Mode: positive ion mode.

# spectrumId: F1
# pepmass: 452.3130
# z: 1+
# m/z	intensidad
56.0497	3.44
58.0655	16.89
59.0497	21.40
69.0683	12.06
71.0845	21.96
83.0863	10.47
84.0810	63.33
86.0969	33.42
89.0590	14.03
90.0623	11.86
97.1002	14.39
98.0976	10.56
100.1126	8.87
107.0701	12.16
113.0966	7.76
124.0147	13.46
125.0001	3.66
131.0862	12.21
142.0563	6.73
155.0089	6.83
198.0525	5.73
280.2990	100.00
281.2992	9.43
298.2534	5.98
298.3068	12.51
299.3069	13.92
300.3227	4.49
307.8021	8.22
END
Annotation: A weak lead: CAR 17:0, C24H47NO4, [M+K]+. This ion alone may not settle the call. tR 221 s.
Fragment ions: 58.0655 C3H8N+; 59.0497 C3H7O+; 71.0845 C5H11+; 83.0863 C6H11+; 84.0810 C5H10N+; 86.0969 C5H12N+; 97.1002 C7H13+; 100.1126 C6H14N+; 107.0701 C4H11O3+; 113.0966 C7H13O+; 131.0862 C10H11+; 198.0525 C7H13KNO3+; 280.2990 C19H38N+; 298.2534 C21H32N+

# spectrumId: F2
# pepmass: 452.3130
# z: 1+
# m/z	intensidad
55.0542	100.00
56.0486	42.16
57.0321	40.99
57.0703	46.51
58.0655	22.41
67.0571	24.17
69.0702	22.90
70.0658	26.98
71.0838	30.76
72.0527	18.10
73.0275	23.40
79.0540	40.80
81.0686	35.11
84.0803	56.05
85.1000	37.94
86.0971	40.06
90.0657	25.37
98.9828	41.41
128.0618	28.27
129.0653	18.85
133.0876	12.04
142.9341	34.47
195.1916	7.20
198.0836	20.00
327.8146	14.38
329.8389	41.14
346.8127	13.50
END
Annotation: A weak lead: LPE O-17:1, C22H46NO6P, [M+H]+. This scan alone may not settle the call. tR 222 s.
Fragment ions: 55.0542 C4H7+; 56.0486 C3H6N+; 57.0703 C4H9+; 58.0655 C3H8N+; 69.0702 C5H9+; 70.0658 C4H8N+; 73.0275 C3H5O2+; 79.0540 C6H7+; 84.0803 C5H10N+; 86.0971 C5H12N+

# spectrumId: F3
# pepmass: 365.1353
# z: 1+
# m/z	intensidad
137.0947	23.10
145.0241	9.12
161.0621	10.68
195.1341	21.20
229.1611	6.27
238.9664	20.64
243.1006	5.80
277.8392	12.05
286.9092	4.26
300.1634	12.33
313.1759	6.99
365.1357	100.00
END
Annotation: Best ion formula, uncertain: C20H22NaO5+. This scan alone may not settle the call. tR 226 s.

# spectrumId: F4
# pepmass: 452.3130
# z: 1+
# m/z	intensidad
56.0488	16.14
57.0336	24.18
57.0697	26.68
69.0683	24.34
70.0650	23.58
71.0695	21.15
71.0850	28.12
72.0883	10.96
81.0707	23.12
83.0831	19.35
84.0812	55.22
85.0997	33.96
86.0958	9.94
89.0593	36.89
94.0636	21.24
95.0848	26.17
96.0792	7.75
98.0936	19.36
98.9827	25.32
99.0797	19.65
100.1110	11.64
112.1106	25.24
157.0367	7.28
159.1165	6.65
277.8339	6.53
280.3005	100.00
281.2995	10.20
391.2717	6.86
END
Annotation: A weak lead: LPE O-17:1, C22H46NO6P, [M+H]+. This scan alone may not settle the call. tR 222 s.
Fragment ions: 56.0488 C3H6N+; 57.0336 C3H5O+; 57.0697 C4H9+; 70.0650 C4H8N+; 71.0850 C5H11+; 81.0707 C6H9+; 84.0812 C5H10N+; 86.0958 C5H12N+; 95.0848 C7H11+; 99.0797 C6H11O+; 159.1165 C12H15+; 280.3005 C19H38N+

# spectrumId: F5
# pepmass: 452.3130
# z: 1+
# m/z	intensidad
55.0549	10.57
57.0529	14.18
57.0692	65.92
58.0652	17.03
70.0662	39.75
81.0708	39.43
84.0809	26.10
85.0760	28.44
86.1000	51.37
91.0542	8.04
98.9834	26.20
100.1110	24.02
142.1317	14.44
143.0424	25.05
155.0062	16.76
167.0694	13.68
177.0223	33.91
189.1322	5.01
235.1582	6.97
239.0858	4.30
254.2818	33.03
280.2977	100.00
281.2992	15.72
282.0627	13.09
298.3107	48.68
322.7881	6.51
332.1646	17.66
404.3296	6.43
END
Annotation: Ion formula C22H47NO6P+; adduct and structure open. This scan alone may not settle the call. tR 224 s.

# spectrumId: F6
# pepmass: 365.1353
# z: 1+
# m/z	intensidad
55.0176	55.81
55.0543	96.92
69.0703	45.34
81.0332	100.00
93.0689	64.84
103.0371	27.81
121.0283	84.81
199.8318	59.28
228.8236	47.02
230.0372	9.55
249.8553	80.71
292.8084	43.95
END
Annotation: Best ion formula, uncertain: C20H22NaO5+. This scan alone may not settle the call. tR 225 s.
Fragment ions: 55.0176 C3H3O+; 55.0543 C4H7+; 69.0703 C5H9+; 81.0332 C5H5O+; 93.0689 C7H9+; 121.0283 C7H5O2+

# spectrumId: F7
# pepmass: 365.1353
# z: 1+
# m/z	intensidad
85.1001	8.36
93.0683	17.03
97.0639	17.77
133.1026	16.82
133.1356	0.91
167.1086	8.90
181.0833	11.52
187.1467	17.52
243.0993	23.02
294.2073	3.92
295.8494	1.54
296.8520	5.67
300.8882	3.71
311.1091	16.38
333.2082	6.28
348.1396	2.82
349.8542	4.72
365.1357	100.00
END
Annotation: Best ion formula, uncertain: C20H22NaO5+. This scan alone may not settle the call. tR 224 s.

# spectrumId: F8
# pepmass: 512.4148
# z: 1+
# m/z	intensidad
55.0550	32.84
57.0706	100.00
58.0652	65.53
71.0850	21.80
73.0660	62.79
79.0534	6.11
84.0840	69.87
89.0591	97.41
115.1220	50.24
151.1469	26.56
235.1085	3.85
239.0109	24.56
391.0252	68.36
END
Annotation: Best ion formula, uncertain: C26H58NO8+. tR 223 s.
Fragment ions: 55.0550 C4H7+; 57.0706 C4H9+; 71.0850 C5H11+; 79.0534 C6H7+; 89.0591 C4H9O2+

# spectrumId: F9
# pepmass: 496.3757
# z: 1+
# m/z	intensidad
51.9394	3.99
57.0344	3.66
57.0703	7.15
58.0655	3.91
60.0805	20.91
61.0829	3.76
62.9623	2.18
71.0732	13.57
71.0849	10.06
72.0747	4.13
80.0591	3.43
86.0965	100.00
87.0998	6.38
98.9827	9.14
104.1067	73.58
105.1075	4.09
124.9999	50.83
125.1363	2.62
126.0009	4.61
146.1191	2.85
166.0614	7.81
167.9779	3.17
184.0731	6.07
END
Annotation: A weak lead: LPC O-17:0, C25H54NO6P, [M+H]+. tR 225 s.
Fragment ions: 57.0703 C4H9+; 60.0805 C3H10N+; 71.0849 C5H11+; 86.0965 C5H12N+; 104.1067 C5H14NO+; 124.9999 C2H6O4P+; 184.0731 C5H15NO4P+

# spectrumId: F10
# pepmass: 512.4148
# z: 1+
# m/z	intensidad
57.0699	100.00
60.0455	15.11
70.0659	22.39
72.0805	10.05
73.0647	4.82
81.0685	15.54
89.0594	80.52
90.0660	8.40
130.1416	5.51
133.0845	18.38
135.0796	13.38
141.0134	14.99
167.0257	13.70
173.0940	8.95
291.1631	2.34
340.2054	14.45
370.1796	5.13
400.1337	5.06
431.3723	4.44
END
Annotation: Best ion formula, uncertain: C26H58NO8+. tR 223 s.
Fragment ions: 57.0699 C4H9+; 73.0647 C4H9O+; 89.0594 C4H9O2+; 135.0796 C9H11O+; 431.3723 C25H51O5+ (loss of CH7NO3)

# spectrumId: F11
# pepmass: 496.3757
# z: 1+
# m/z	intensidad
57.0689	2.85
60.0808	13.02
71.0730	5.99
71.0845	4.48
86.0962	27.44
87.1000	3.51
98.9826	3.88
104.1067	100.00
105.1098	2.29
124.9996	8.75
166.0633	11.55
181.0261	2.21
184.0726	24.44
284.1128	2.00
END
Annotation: A weak lead: LPC O-17:0, C25H54NO6P, [M+H]+. tR 225 s.
Fragment ions: 60.0808 C3H10N+; 71.0845 C5H11+; 86.0962 C5H12N+; 104.1067 C5H14NO+; 124.9996 C2H6O4P+; 166.0633 C5H13NO3P+; 184.0726 C5H15NO4P+

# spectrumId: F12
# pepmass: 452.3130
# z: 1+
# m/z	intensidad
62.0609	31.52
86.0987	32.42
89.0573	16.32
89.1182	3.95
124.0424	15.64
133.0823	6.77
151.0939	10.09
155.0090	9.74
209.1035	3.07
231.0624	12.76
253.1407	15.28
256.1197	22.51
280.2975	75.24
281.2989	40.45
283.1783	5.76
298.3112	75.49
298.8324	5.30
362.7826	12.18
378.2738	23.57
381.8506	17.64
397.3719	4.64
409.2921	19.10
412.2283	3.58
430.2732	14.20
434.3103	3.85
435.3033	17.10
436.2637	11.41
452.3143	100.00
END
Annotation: Best ion formula, uncertain: C22H47NO6P+. tR 224 s.

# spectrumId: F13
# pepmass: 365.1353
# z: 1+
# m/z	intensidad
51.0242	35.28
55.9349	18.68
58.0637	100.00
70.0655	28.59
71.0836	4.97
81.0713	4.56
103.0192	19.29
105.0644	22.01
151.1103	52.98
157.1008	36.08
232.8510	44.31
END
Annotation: Low-mass fragments fit 157.1008 C12H13+, 70.0655 C4H8N+. tR 224 s.

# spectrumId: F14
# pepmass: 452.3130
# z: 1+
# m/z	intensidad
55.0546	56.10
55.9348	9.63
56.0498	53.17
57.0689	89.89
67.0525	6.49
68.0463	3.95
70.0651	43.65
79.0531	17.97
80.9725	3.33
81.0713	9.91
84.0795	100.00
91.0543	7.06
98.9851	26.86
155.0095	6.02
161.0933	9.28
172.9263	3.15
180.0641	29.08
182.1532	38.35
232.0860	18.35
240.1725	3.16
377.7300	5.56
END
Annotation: Ion formula C22H47NO6P+; adduct and structure open. This scan alone may not settle the call. tR 221 s.
Fragment ions: 55.0546 C4H7+; 56.0498 C3H6N+; 57.0689 C4H9+; 70.0651 C4H8N+; 91.0543 C7H7+; 98.9851 H4O4P+; 155.0095 C3H8O5P+; 182.1532 C11H20NO+

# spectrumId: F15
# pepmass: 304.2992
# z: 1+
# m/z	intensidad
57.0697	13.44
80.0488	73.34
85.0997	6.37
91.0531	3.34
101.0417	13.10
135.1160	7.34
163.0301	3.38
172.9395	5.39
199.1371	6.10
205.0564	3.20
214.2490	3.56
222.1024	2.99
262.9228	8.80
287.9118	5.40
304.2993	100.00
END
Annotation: Ion formula C21H38N+; adduct and structure open. Class: Pyridines and derivatives. This scan alone may not settle the call. tR 222 s.
Fragment ions: 57.0697 C4H9+; 80.0488 C5H6N+; 135.1160 C10H15+; 304.2993 C21H38N+ precursor

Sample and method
Source: Tunicata
MS platform: 6545 Q-TOF LC/MS
Preparation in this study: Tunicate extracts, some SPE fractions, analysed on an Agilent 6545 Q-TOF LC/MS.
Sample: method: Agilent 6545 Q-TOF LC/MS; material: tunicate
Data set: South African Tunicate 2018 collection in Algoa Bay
